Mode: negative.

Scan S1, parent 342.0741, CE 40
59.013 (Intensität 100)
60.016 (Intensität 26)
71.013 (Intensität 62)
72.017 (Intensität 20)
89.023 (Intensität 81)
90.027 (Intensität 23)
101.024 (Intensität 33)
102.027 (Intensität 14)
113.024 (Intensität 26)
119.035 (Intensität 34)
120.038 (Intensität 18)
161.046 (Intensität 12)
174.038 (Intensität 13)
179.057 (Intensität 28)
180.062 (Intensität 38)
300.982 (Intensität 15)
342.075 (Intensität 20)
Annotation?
Unassigned. The spectrum may be mixed. Elutes at 154 s.

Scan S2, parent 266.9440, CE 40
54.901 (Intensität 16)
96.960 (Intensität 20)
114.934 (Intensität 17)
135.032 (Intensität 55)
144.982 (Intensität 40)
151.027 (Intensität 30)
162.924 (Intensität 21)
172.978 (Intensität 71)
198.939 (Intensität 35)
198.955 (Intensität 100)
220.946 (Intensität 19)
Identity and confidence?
Likely inorganic or metal-containing ion. The spectrum may be mixed. Elutes at 157 s.

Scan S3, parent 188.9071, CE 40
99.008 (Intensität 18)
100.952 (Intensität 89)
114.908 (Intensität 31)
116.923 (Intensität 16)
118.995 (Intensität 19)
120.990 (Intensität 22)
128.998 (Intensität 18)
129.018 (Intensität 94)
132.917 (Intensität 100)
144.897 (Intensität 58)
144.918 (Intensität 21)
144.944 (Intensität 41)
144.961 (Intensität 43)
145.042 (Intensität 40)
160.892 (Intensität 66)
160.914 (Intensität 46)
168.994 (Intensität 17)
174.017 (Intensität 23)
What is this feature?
Likely inorganic or metal-containing ion. The spectrum may be mixed. Elutes at 153 s.

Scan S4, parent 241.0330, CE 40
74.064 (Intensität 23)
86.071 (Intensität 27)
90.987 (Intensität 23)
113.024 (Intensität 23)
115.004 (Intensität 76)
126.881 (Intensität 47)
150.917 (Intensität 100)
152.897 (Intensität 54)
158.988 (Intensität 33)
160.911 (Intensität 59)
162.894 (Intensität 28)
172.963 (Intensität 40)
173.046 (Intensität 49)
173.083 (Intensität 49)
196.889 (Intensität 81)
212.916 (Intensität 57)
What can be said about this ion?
Ion formula probably C8H10NaO7-. This ion alone may not settle the call. Some main peaks are unassigned, so the spectrum may be mixed. The spectrum may be mixed. Elutes at 154 s.

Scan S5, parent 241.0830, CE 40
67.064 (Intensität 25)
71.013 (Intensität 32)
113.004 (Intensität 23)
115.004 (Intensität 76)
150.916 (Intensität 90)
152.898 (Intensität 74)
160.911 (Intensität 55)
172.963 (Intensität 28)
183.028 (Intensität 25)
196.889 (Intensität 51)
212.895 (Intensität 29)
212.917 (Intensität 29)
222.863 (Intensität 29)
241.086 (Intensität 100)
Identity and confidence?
Likely inorganic or metal-containing ion. This scan alone may not settle the call. The spectrum may be mixed. Elutes at 154 s.

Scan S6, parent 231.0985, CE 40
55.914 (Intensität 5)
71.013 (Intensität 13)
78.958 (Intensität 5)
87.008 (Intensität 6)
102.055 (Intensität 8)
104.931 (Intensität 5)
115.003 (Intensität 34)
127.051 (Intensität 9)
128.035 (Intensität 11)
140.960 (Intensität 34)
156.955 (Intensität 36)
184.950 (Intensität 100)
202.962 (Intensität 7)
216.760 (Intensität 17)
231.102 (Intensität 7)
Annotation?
Not annotated. The spectrum may be mixed. Elutes at 157 s.

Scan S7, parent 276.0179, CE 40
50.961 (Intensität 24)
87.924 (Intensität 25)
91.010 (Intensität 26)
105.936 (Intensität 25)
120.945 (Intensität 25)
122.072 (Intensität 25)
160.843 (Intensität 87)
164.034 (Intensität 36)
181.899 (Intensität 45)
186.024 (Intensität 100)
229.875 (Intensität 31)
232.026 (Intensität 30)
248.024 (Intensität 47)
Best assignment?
No confident match or formula. The spectrum may be mixed. Elutes at 157 s.

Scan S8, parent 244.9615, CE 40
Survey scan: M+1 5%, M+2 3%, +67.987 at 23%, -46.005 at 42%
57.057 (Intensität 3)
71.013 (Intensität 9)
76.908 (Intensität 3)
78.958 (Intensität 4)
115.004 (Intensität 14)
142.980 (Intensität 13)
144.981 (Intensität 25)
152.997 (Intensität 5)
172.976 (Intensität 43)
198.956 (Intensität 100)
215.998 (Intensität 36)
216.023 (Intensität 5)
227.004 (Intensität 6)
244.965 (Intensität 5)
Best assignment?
Likely inorganic or metal-containing ion. Elutes at 158 s.

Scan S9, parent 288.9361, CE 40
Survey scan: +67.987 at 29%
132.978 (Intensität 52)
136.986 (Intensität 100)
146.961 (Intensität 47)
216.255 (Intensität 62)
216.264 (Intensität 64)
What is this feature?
Likely inorganic or metal-containing ion. Elutes at 158 s.

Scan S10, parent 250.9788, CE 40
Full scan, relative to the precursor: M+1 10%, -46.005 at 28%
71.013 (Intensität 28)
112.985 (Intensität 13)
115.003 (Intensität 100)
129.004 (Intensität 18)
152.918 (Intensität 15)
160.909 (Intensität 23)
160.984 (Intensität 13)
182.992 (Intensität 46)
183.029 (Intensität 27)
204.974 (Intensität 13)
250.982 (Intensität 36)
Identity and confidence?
Unassigned. Elutes at 153 s.

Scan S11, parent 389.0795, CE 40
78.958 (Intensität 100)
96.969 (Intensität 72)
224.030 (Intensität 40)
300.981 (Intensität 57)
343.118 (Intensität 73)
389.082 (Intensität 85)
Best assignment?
Likely inorganic or metal-containing ion. This scan alone may not settle the call. The spectrum may be mixed. Elutes at 156 s.

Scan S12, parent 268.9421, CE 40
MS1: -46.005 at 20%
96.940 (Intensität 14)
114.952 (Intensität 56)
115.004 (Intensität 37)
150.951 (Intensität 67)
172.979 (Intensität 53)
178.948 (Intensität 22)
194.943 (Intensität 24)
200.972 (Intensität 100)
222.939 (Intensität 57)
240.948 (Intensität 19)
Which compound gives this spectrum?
Likely inorganic or metal-containing ion. Elutes at 156 s.

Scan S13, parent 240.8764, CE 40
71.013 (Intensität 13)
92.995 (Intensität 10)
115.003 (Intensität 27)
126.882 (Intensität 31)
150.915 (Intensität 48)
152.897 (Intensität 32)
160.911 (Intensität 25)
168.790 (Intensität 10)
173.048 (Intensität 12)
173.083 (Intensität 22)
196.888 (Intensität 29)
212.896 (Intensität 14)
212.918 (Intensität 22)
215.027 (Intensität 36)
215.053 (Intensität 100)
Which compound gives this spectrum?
Likely inorganic or metal-containing ion. The spectrum may be mixed. Elutes at 156 s.

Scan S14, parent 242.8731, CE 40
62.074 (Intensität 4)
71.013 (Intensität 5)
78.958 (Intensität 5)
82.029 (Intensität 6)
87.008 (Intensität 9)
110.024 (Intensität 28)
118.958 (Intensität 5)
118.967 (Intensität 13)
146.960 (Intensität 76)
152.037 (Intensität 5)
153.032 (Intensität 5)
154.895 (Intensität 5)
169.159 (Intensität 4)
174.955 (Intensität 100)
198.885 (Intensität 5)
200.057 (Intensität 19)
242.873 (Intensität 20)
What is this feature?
Unknown. The spectrum may be mixed. Elutes at 155 s.

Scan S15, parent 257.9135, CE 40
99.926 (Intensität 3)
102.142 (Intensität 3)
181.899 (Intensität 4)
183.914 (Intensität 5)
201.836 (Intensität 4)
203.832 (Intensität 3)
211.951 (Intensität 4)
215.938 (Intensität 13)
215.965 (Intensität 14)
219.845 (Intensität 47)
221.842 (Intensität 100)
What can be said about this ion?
Likely inorganic or metal-containing ion. The spectrum may be mixed. Elutes at 155 s.

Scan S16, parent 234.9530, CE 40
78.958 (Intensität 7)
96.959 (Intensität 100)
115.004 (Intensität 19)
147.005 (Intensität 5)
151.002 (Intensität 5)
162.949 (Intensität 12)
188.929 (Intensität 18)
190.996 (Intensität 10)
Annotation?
Likely inorganic or metal-containing ion. The spectrum may be mixed. Elutes at 155 s.

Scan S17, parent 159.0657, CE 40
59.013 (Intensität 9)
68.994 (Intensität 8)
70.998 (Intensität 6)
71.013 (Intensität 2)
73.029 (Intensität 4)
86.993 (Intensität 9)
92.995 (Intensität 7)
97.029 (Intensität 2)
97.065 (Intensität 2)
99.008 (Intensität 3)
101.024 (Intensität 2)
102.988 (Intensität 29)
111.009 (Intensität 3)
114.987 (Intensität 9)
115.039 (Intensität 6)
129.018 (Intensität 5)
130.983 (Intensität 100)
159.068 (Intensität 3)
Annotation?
No annotation. The spectrum may be mixed. Elutes at 154 s.

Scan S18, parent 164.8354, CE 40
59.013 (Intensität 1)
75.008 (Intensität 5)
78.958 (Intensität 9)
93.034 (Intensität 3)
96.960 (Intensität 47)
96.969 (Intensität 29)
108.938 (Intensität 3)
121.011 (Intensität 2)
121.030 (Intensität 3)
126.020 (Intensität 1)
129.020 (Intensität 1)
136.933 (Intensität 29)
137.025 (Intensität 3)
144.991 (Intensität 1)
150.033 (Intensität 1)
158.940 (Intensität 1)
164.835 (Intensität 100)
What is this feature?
Likely inorganic or metal-containing ion. The spectrum may be mixed. Elutes at 157 s.

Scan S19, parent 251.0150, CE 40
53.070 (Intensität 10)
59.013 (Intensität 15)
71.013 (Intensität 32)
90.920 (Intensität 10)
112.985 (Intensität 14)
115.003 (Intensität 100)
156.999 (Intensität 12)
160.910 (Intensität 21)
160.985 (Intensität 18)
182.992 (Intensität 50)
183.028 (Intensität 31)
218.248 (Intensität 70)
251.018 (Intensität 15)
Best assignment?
No annotation. The spectrum may be mixed. Elutes at 154 s.

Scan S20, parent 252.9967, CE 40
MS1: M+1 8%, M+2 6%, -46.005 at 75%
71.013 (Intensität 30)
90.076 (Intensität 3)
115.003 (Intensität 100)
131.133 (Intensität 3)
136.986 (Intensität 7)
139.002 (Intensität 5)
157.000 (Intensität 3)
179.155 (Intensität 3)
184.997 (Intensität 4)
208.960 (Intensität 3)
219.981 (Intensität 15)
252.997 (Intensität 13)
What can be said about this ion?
Ion formula probably C10H5O8-. Elutes at 154 s.

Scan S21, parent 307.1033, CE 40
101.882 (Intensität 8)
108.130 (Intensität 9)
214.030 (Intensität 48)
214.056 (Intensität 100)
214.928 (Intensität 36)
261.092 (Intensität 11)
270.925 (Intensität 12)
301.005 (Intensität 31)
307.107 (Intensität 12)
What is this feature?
Ion formula probably C12H19O9-. This ion alone may not settle the call. Some main peaks are unassigned, so the spectrum may be mixed. The spectrum may be mixed. Elutes at 158 s.

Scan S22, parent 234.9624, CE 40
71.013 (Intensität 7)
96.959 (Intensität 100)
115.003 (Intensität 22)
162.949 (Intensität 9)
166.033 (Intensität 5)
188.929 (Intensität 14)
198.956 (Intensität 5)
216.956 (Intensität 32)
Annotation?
No confident match or formula. The spectrum may be mixed. Elutes at 155 s.

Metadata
Source: Triticum aestivum
Instrument: Thermo Q Exactive HF-X Orbitrap
Strain: Zhengmai 7698
Material: grain
Extract: 80% methanol
Method: negative polarity, C18
Sample: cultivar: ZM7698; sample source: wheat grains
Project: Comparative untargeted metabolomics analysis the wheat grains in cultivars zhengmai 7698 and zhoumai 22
